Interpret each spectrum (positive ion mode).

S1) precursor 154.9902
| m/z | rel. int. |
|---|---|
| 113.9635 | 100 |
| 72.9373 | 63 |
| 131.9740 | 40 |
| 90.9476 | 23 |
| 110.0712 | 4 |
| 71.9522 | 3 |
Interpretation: Likely inorganic or metal-containing ion. RT 169 s.

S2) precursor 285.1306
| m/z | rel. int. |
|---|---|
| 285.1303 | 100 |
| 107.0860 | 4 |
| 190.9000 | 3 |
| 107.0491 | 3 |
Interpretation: Tentative composition C12H22NaO6+. Another ion of the same compound would help confirm this. RT 172 s.
Peak assignments: m/z 107.0491 C7H7O+ | m/z 107.0860 C8H11+ | m/z 285.1303 precursor

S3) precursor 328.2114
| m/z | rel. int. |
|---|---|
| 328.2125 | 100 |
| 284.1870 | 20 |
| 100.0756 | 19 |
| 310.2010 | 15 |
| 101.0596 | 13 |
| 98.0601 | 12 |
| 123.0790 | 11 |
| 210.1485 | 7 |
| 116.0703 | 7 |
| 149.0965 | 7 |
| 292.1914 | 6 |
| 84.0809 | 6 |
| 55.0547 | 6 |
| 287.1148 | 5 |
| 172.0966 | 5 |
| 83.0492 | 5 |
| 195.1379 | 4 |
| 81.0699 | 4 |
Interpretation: The ion is C17H30NO5+. RT 169 s.
Peak assignments: m/z 55.0547 C4H7+ | m/z 81.0699 C6H9+ | m/z 83.0492 C5H7O+ | m/z 84.0809 C5H10N+ | m/z 98.0601 C5H8NO+ | m/z 100.0756 C5H10NO+ | m/z 101.0596 C5H9O2+ | m/z 116.0703 C5H10NO2+ | m/z 149.0965 C10H13O+ | m/z 172.0966 C8H14NO3+ | m/z 195.1379 C12H19O2+ | m/z 210.1485 C12H20NO2+ | m/z 292.1914 C17H26NO3+ | m/z 310.2010 C17H28NO4+ | m/z 328.2125 precursor

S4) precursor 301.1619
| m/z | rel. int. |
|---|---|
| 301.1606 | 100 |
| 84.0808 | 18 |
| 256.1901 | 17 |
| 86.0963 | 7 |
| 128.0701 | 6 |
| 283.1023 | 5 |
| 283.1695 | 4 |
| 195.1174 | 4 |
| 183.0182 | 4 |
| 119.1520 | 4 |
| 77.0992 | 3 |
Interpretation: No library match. Formula: undetermined. Small ions: 86.0963 C5H12N+, 84.0808 C5H10N+. Often a marker: 86.0963 (leucine or isoleucine immonium), 84.0808 (lysine or pipecolate immonium); isomers are possible. RT 166 s.

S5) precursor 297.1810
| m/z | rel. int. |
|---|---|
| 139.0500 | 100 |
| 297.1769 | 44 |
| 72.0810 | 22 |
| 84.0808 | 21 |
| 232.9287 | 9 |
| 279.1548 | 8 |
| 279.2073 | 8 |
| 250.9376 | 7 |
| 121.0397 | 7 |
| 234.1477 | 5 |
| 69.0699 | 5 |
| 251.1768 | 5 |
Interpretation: Tentative composition C15H25N2O4+. Another ion of the same compound would help confirm this. RT 168 s.
Peak assignments: m/z 69.0699 C5H9+ | m/z 72.0810 C4H10N+ | m/z 84.0808 C5H10N+ | m/z 121.0397 C6H5N2O+ | m/z 139.0500 C6H7N2O2+ | m/z 234.1477 C14H20NO2+

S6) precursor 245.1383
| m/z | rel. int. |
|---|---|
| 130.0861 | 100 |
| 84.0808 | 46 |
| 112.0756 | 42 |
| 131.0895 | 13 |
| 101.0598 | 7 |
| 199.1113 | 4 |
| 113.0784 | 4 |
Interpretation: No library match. Formula: undetermined. Small ions: 112.0756 C6H10NO+, 101.0598 C5H9O2+, 84.0808 C5H10N+. Often a marker: 84.0808 (lysine or pipecolate immonium); isomers are possible. RT 173 s.

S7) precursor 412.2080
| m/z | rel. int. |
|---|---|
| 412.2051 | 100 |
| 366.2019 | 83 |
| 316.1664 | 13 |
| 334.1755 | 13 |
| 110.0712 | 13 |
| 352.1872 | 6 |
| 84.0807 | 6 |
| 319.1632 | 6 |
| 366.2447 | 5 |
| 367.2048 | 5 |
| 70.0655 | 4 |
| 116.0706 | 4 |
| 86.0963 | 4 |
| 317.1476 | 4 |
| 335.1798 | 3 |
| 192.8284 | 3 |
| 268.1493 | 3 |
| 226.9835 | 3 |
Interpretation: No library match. Ranked ion formulas (unconfirmed): C19H30N3O7+, score 0.47. Neutral losses: CH2O2 to 366.2019. Small ions: 110.0712 C5H8N3+, 84.0807 C5H10N+. Often a marker: 110.0712 (histidine immonium); isomers are possible. RT 173 s.

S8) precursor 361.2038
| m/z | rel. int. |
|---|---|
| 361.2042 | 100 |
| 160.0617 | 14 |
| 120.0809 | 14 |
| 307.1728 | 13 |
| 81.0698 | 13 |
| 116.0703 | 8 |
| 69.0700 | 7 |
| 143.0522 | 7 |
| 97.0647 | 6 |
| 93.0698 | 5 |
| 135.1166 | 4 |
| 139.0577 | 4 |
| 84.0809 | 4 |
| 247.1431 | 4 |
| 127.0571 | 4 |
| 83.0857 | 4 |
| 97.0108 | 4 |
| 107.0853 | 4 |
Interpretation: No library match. Formula: undetermined. Neutral losses: 3 H2O to 307.1728. Small ions: 160.0617 C7H6N5+, 135.1166 C10H15+, 120.0809 C8H10N+, 116.0703 C5H10NO2+, 107.0853 C8H11+, 97.0647 C6H9O+, 93.0698 C7H9+, 84.0809 C5H10N+, 83.0857 C6H11+, 81.0698 C6H9+, 69.0700 C5H9+. Often a marker: 120.0809 (phenylalanine immonium), 84.0809 (lysine or pipecolate immonium); isomers are possible. RT 170 s.

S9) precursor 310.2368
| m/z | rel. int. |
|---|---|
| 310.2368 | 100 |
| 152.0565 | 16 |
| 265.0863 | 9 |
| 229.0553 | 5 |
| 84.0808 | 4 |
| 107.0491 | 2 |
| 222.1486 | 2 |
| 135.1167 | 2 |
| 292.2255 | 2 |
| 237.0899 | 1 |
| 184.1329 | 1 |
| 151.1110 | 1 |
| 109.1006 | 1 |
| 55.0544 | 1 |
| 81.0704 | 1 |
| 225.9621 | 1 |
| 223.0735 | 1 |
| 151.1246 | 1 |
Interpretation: The ion is C18H32NO3+. A better scan would help confirm this. RT 171 s.

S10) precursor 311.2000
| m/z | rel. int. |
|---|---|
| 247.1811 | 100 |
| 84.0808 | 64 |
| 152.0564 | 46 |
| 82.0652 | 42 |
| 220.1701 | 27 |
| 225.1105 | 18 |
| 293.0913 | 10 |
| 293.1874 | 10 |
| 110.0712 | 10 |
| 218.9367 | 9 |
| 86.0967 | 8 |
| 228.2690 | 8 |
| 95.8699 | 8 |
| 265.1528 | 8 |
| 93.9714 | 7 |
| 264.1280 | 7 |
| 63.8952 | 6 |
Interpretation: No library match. Formula: undetermined. Small ions: 110.0712 C5H8N3+, 86.0967 C5H12N+, 84.0808 C5H10N+, 82.0652 C5H8N+. Often a marker: 84.0808 (lysine or pipecolate immonium); isomers are possible. RT 168 s.

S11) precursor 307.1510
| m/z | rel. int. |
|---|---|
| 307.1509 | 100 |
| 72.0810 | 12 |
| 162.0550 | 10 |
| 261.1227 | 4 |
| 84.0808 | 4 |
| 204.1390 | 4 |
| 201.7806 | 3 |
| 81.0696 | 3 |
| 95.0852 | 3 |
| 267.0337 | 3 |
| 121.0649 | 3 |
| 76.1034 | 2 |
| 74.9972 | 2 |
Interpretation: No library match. Formula: undetermined. Small ions: 121.0649 C8H9O+, 95.0852 C7H11+, 84.0808 C5H10N+, 81.0696 C6H9+, 72.0810 C4H10N+. Often a marker: 84.0808 (lysine or pipecolate immonium); isomers are possible. RT 169 s.

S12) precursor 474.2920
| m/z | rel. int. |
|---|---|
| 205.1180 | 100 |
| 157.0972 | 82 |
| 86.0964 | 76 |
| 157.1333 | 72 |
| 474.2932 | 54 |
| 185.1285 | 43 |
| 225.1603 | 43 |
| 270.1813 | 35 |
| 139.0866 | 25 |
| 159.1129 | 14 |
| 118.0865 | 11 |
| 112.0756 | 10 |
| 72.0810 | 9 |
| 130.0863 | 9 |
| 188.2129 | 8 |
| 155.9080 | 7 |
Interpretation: C21H40N5O7+; most likely C21H39N5O7 as [M+H]+. No structure assigned. RT 167 s.
Peak assignments: m/z 72.0810 C4H10N+ | m/z 86.0964 C5H12N+ | m/z 112.0756 C6H10NO+ | m/z 118.0865 C5H12NO2+ | m/z 130.0863 C6H12NO2+ | m/z 139.0866 C7H11N2O+ | m/z 157.0972 C7H13N2O2+ | m/z 157.1333 C8H17N2O+ | m/z 159.1129 C7H15N2O2+ | m/z 185.1285 C9H17N2O2+ | m/z 188.2129 C10H26N3+ | m/z 205.1180 C8H17N2O4+ | m/z 225.1603 C12H21N2O2+ | m/z 270.1813 C13H24N3O3+ | m/z 474.2932 precursor

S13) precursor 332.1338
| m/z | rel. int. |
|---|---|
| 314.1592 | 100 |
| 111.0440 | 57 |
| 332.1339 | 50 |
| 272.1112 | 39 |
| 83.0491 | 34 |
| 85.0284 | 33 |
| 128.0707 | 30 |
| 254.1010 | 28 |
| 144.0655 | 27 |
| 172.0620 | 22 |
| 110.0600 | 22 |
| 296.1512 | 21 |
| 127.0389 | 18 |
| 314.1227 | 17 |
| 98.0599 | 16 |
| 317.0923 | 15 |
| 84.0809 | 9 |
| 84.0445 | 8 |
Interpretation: The ion is C14H22NO8+. RT 173 s.
Peak assignments: m/z 83.0491 C5H7O+ | m/z 84.0445 C4H6NO+ | m/z 84.0809 C5H10N+ | m/z 85.0284 C4H5O2+ | m/z 98.0599 C5H8NO+ | m/z 110.0600 C6H8NO+ | m/z 111.0440 C6H7O2+ | m/z 127.0389 C6H7O3+ | m/z 128.0707 C6H10NO2+ | m/z 144.0655 C6H10NO3+ | m/z 314.1227 C14H20NO7+ | m/z 332.1339 precursor

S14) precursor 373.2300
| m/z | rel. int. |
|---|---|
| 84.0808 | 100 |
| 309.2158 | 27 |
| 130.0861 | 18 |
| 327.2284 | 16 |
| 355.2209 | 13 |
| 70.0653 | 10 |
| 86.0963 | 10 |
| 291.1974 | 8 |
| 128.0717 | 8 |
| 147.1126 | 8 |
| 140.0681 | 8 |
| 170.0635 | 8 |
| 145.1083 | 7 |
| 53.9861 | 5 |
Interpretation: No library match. Ranked ion formulas (unconfirmed): C22H33N2OS+, score 0.41; C14H29N8O4+, score 0.08. Small ions: 147.1126 C6H15N2O2+, 145.1083 C5H13N4O+, 130.0861 C6H12NO2+, 86.0963 C5H12N+, 84.0808 C5H10N+, 70.0653 C4H8N+. Often a marker: 84.0808 (lysine or pipecolate immonium); isomers are possible. RT 174 s.

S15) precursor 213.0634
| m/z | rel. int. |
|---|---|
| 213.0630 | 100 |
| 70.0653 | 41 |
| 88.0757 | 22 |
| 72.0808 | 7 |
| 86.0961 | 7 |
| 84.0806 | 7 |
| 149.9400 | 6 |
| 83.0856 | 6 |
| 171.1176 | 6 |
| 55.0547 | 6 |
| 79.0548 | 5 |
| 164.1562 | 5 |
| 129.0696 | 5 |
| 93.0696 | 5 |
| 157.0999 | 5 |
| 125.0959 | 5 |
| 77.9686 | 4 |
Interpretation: Tentative composition C10H10N2NaO2+. Another ion of the same compound would help confirm this. RT 173 s.

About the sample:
Source: Mus musculus
Acquired on: Q Exactive
Sample metadata: time: surgery; treatment: MV; latitude and longitude as deposited: 42.06 N, 87.67 W; material: stool; method: C18 reverse phase, positive mode, Q Exactive; strain: C57BL/6N; sleep: sleep deprivation; extract: methanol-water (1:1)
Data set: ONR Primary - Stool
MassIVE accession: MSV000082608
